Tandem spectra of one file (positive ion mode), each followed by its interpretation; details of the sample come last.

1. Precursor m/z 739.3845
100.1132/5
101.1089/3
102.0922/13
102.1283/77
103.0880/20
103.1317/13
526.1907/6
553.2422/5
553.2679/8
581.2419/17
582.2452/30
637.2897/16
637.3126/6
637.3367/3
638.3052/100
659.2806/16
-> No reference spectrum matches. Formula: undetermined. Low-mass fragments fit 102.1283 C6H16N+, 102.0922 C5H12NO+. It comes off at 2.6 min.

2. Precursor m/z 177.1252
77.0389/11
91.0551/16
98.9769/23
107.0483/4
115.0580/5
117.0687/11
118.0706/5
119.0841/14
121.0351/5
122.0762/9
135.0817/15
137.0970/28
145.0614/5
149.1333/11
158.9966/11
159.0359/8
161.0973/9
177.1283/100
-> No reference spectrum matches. Formula: undetermined. It comes off at 2.7 min.

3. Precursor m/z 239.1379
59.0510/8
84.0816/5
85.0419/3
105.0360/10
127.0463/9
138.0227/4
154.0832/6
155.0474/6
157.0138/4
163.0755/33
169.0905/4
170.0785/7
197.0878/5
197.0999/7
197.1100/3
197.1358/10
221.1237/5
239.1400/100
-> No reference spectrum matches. Formula: undetermined. Low-mass fragments fit 84.0816 C5H10N+. Commonly read as 84.0816 (lysine or pipecolate immonium), though other structures fit. It comes off at 2.9 min.

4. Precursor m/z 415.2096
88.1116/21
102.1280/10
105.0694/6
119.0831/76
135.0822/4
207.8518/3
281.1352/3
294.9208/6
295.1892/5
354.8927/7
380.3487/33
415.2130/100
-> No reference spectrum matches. Formula: undetermined. Low-mass fragments fit 105.0694 C8H9+, 102.1280 C6H16N+, 88.1116 C5H14N+. It comes off at 2.9 min.

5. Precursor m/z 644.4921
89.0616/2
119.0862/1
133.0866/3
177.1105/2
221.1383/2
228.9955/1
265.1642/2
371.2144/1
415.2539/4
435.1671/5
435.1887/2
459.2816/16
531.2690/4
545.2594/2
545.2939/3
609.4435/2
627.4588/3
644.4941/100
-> C32H70NO11+; most likely C32H66O11 as [M+NH4]+. No structure assigned. It comes off at 3.0 min.
Peaks:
  m/z 119.0862 C9H11+
  m/z 133.0866 C6H13O3+
  m/z 221.1383 C10H21O5+
  m/z 265.1642 C12H25O6+
  m/z 415.2539 C18H39O10+
  m/z 459.2816 C20H43O11+
  m/z 644.4941 precursor
Ranked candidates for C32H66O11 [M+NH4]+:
  CCCCCCCCCCCCOCCOCCOCCOCCOCCOCCOCCOCCOCCOCCO 0.45
  other 0.55

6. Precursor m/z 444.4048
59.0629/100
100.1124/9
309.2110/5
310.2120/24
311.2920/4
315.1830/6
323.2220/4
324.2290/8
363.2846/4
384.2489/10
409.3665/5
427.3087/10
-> Best ion formula, uncertain: C26H54NO4+. This spectrum alone may not be enough to confirm it. It comes off at 3.3 min.

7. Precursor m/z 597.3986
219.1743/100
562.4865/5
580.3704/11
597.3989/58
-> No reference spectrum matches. Ranked ion formulas (unconfirmed): C32H54N4NaO5+ (67% of fragment height). Precursor loses NH3 to 580.3704. It comes off at 3.3 min.

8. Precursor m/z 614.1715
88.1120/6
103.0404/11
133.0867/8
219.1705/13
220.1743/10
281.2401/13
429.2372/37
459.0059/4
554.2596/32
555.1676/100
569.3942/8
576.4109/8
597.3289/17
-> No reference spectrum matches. Formula: undetermined. Low-mass fragments fit 133.0867 C6H13O3+, 88.1120 C5H14N+. It comes off at 3.3 min.

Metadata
Organism or sample type: Homo sapiens
Clinical group: control (non-SIDS death)
Method: positive mode
Material: postmortem serum
Project: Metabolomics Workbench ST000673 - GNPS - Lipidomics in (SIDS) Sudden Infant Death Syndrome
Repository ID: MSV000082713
